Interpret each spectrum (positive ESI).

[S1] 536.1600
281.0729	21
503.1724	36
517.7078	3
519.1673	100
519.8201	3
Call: Reads as siloxane background ion. This scan alone may not settle the call. Retention 81.3 min.

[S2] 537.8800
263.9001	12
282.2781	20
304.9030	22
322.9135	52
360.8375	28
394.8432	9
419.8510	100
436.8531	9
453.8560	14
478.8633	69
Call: Reads as inorganic or metal-containing ion. Retention 81.4 min.

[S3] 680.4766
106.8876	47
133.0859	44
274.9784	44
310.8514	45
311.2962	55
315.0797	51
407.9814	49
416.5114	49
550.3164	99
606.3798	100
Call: Tentative composition C42H67NO4P+. This ion alone may not settle the call. Retention 81.5 min.

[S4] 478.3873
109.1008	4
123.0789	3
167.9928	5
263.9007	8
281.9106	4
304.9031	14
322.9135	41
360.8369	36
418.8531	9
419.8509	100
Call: Tentative composition C29H52NO4+. This ion alone may not settle the call. Some main peaks are unassigned, so the spectrum may be mixed. Retention 81.6 min.

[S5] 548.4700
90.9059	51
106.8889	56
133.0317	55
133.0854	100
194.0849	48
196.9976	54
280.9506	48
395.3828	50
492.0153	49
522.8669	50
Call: Tentative composition C34H62NO4+. This scan alone may not settle the call. Retention 81.7 min.

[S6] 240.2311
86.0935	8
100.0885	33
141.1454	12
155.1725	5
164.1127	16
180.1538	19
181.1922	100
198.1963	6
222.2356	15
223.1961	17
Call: Tentative composition C15H30NO+. This scan alone may not settle the call. Some main peaks are unassigned, so the spectrum may be mixed. Retention 81.9 min.

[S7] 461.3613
95.0855	4
109.1009	7	C8H13+
123.1159	4	C9H15+
137.1312	4	C10H17+
149.0226	100	C8H5O3+
181.0834	8
255.1195	11
269.1346	6
329.1542	4
387.2072	4
Call: Likely formula C29H48O4 ([M+H]+, ion C29H49O4+). Class: Benzene and substituted derivatives. This scan alone may not settle the call. Retention 82.0 min.
Ranked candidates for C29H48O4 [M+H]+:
- 1-O-decyl 2-O-undecyl benzene-1,2-dicarboxylate, CCCCCCCCCCCOC(=O)c1ccccc1C(=O)OCCCCCCCCCC (16%)
- 2-henicosoxycarbonylbenzoic acid, CCCCCCCCCCCCCCCCCCCCCOC(=O)c1ccccc1C(=O)O (6%)
- 1-O-decyl 2-O-(9-methyldecyl) benzene-1,2-dicarboxylate, CCCCCCCCCCOC(=O)c1ccccc1C(=O)OCCCCCCCCC(C)C (3%)
- something else (75%)

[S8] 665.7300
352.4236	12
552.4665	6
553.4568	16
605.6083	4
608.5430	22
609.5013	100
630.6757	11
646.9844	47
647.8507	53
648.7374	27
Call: Reads as inorganic or metal-containing ion. This scan alone may not settle the call. Retention 82.0 min.

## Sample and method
Species: Homo sapiens
Instrument: LTQ Orbitrap Velos
Study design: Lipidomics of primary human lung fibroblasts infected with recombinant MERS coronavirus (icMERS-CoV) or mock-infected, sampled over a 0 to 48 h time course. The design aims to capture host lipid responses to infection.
Run details: treatment: icMERS-CoV infection; method: lipidomics LC-MS/MS, HSST3 column, positive mode; material: primary lung fibroblasts; time: 36 h
Study: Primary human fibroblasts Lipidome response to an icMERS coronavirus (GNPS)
